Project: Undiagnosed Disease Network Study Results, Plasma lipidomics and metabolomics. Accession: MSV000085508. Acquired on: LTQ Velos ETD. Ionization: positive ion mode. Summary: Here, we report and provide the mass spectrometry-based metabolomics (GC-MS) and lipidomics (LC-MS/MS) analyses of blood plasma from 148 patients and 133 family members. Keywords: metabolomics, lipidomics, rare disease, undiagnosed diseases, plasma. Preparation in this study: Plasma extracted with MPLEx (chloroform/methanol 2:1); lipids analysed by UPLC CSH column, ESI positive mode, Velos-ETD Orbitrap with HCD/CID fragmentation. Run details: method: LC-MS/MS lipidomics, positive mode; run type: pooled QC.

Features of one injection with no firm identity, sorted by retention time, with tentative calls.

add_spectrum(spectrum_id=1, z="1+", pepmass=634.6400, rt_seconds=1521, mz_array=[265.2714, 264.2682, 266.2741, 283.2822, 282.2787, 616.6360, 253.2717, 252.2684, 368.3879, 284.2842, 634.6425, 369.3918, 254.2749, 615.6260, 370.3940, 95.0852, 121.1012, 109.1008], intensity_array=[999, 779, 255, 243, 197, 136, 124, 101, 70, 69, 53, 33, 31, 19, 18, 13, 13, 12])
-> Best ion formula, uncertain: C42H82NO2+. What was isolated is the M+2 isotope of that ion.

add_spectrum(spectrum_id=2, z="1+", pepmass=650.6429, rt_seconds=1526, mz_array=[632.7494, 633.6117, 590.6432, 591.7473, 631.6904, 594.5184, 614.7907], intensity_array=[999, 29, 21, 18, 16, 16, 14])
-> Best ion formula, uncertain: C42H84NO3+. Some main peaks are unassigned, so the spectrum may be mixed.

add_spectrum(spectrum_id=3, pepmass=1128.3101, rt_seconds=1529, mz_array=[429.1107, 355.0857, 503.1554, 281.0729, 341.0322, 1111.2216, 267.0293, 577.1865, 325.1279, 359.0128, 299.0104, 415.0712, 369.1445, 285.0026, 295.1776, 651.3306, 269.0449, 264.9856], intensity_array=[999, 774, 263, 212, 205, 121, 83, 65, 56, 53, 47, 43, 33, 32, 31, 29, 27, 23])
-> Reads as siloxane background ion. A better scan would help confirm this.

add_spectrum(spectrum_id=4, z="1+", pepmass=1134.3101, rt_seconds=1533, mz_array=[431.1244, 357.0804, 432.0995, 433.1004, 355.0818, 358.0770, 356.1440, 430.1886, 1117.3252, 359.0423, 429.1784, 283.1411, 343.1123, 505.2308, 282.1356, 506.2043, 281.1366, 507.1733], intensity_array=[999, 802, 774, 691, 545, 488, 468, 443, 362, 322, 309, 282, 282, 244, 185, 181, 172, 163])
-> Reads as siloxane background ion. A better scan would help confirm this.

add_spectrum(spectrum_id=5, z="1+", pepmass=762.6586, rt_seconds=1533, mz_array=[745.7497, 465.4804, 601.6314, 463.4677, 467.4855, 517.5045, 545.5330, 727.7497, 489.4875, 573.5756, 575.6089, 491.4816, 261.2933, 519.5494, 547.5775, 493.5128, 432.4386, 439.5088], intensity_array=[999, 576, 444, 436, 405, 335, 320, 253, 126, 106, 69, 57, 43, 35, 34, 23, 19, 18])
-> Best ion formula, uncertain: C47H88NO6+. A better scan would help confirm this.

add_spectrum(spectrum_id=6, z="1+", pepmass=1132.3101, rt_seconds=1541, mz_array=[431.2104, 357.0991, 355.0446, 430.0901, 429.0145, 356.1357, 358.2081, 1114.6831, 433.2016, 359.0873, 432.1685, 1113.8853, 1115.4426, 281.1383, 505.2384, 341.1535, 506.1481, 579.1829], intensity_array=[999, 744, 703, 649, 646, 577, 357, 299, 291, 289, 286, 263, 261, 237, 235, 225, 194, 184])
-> Reads as siloxane background ion. A better scan would help confirm this.

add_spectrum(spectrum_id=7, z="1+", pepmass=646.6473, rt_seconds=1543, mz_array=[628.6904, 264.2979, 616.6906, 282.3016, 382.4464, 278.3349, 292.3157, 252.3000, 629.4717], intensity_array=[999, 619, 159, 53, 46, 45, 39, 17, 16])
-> The ion is C43H84NO2+. A better scan would help confirm this. Some main peaks are unassigned, so the spectrum may be mixed.

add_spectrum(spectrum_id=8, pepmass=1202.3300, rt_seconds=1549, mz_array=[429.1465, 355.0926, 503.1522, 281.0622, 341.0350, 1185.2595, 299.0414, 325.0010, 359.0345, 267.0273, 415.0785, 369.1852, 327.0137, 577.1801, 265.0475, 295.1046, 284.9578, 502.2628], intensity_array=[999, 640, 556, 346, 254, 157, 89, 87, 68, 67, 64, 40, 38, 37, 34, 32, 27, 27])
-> Reads as siloxane background ion. A better scan would help confirm this.
